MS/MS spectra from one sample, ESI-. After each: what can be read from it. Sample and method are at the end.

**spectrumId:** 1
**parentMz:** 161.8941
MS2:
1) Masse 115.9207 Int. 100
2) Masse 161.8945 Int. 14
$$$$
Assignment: Likely inorganic or metal-containing ion. The spectrum may be mixed. tR 21.1 min. Energy setting: 40.

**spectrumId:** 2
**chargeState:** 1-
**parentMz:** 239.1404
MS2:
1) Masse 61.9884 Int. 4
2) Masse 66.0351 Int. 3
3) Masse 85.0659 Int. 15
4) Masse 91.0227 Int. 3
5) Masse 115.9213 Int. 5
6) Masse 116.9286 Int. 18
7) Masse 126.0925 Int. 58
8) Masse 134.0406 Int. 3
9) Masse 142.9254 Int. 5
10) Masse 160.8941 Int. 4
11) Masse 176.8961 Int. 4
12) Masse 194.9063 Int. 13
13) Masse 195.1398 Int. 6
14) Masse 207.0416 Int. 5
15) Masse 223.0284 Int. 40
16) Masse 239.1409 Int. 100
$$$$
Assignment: Best ion formula, uncertain: C12H19N2O3-. tR 21.1 min. Energy setting: 40.

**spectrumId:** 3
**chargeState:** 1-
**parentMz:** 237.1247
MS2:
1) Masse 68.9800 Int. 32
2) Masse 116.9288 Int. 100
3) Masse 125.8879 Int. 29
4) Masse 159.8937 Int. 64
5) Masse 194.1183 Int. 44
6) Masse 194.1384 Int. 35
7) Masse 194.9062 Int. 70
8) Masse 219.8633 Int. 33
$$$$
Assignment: Ion C12H17N2O3-, likely [M-H]- of C12H18N2O3; structure open. Much of the strong signal is not assigned to this ion. tR 21.1 min. Energy setting: 40.

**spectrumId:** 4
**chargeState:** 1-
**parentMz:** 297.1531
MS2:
1) Masse 53.0451 Int. 4
2) Masse 71.0409 Int. 4
3) Masse 95.0325 Int. 4
4) Masse 116.9285 Int. 5
5) Masse 149.0096 Int. 14
6) Masse 183.0127 Int. 48 C8H7O3S-
7) Masse 184.0199 Int. 9 C8H8O3S-•
8) Masse 189.1964 Int. 5
9) Masse 214.9146 Int. 5
10) Masse 264.9851 Int. 10
11) Masse 278.8188 Int. 8
12) Masse 297.1536 Int. 100 C16H25O3S- precursor
$$$$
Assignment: Best ion formula, uncertain: C16H25O3S-. The call may need more than this one scan. The spectrum may be mixed. tR 21.2 min. Energy setting: 40.

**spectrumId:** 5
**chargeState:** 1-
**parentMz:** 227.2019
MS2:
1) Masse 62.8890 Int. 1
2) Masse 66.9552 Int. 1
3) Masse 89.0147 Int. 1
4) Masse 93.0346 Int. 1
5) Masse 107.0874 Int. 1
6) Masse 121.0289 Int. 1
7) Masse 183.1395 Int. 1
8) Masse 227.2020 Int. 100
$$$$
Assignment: Ion C14H27O2-, likely [M-H]- of C14H28O2; structure open. tR 21.2 min. Energy setting: 40.

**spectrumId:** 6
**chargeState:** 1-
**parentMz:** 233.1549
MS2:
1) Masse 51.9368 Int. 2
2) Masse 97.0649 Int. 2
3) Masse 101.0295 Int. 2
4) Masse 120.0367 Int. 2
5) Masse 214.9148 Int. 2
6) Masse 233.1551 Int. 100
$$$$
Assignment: Best ion formula, uncertain: C15H21O2-. This scan alone may not settle the call. tR 21.2 min. Energy setting: 40.

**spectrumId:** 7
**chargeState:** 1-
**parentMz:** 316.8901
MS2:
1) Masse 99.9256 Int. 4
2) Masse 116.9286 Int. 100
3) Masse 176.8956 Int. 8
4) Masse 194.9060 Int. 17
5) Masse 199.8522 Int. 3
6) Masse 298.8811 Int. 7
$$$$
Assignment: Likely inorganic or metal-containing ion. tR 21.2 min. Energy setting: 40.

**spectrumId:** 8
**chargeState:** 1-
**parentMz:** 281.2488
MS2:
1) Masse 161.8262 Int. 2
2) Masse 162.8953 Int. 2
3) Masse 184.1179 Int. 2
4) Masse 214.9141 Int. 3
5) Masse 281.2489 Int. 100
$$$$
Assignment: Best ion formula, uncertain: C18H33O2-. tR 21.2 min. Energy setting: 40.

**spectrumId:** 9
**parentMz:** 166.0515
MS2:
1) Masse 68.9958 Int. 2
2) Masse 79.9574 Int. 57
3) Masse 80.9653 Int. 3 HO3S-
4) Masse 136.0529 Int. 2
5) Masse 150.0097 Int. 3
6) Masse 166.0543 Int. 100 C5H12NO3S- precursor
$$$$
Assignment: Ion C5H12NO3S-, likely [M-H]- of C5H13NO3S; structure open. Class: Organic sulfonic acids and derivatives. tR 21.2 min. Energy setting: 40.
Possible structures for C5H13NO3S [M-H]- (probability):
  5-aminopentane-1-sulfonic acid, NCCCCCS(=O)(=O)O (0.05)
  2-(propylamino)ethanesulfonic acid, CCCNCCS(=O)(=O)O (0.05)
  2-methyl-1-(methylamino)propane-1-sulfonic acid, CNC(C(C)C)S(=O)(=O)O (0.04)
  3-amino-2-methylbutane-2-sulfonic acid, CC(N)C(C)(C)S(=O)(=O)O (0.04)
  something else (0.82)

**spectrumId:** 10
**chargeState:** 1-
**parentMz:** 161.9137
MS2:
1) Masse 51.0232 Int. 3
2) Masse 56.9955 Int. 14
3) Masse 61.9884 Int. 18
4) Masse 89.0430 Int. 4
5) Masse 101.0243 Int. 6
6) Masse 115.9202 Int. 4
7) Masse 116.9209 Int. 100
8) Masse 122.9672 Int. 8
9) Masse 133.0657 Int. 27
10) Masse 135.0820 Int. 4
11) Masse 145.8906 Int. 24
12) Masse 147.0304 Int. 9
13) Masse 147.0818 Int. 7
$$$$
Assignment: Formula: undetermined. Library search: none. tR 21.2 min. Energy setting: 40.

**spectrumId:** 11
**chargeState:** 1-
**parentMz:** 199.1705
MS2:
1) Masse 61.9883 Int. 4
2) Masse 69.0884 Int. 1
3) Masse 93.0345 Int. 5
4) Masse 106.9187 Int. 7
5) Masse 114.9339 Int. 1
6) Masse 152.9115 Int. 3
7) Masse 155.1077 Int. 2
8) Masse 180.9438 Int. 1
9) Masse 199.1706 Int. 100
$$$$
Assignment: Best ion formula, uncertain: C12H23O2-. tR 21.2 min. Energy setting: 40.

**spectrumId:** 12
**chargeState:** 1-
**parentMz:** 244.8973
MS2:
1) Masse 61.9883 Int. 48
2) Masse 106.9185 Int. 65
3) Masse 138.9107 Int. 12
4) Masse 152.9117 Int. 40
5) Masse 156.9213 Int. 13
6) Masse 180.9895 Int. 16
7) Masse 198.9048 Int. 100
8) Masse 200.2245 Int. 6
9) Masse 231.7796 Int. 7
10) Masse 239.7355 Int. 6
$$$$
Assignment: Likely inorganic or metal-containing ion. tR 21.2 min. Energy setting: 40.

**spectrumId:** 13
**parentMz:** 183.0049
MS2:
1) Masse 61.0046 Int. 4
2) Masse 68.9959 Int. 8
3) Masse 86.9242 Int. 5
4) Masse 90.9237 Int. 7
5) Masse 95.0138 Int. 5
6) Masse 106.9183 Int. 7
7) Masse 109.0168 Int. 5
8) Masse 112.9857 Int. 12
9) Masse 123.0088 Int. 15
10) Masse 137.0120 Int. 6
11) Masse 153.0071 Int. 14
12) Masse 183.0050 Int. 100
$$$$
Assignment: Ion C6H3N2O5-, likely [M-H]- of C6H4N2O5; structure open. The spectrum may be mixed. tR 21.2 min. Energy setting: 40.

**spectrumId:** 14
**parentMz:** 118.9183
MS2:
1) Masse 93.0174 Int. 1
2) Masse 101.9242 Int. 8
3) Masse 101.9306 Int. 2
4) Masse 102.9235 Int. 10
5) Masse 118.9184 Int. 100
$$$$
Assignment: Likely inorganic or metal-containing ion. tR 21.2 min. Energy setting: 40.

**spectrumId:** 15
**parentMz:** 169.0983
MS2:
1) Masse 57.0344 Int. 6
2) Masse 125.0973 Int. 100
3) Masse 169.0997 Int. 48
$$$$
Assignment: The ion is C8H13N2O2-. The spectrum may be mixed. tR 21.2 min. Energy setting: 40.

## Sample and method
Acquired on: Thermo Q Exactive HF-X Orbitrap
Sample: run type: pooled QC; method: negative ion data-dependent MS/MS; chromatography: HILIC; SeQuant ZIC- pHILIC (150 x 2.1mm,5um); material: Blood (serum)
Project: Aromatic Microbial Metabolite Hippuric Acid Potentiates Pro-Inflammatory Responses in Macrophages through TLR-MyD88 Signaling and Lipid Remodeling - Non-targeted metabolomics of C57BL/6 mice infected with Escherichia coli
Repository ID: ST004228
